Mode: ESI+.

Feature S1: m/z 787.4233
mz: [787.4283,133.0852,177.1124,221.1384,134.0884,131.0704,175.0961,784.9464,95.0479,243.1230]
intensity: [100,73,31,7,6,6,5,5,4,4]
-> Ion formula probably C36H67O18+. Estimated probability 0.77. It comes off at 370 s.
Peak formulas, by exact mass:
  m/z 95.0479 C6H7O+
  m/z 131.0704 C6H11O3+
  m/z 133.0852 C6H13O3+
  m/z 175.0961 C8H15O4+
  m/z 177.1124 C8H17O4+
  m/z 221.1384 C10H21O5+
  m/z 243.1230 C12H19O5+
  m/z 787.4283 C36H67O18+ (precursor)

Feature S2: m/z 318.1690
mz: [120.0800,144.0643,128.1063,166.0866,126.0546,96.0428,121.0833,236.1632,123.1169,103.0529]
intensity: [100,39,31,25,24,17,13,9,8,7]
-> Small ions: 123.1169 C9H15+. Formula candidates: C15H28NO4S+, score 0.11. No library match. It comes off at 370 s.

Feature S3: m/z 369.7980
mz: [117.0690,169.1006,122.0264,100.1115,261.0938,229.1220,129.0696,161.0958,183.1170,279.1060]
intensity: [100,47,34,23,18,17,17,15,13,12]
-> Small ions: 100.1115 C6H14N+. Formula: undetermined. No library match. It comes off at 371 s.

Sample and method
Source: Photorhabdus or Xenorhabdus
Acquired on: impact
Preparation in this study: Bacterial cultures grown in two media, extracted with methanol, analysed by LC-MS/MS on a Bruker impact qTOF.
Material: bacterial culture extract
Method: Bruker impact qTOF LC-MS/MS
Extract: methanol
Dataset: PhotoXeno Thai screen
Tags: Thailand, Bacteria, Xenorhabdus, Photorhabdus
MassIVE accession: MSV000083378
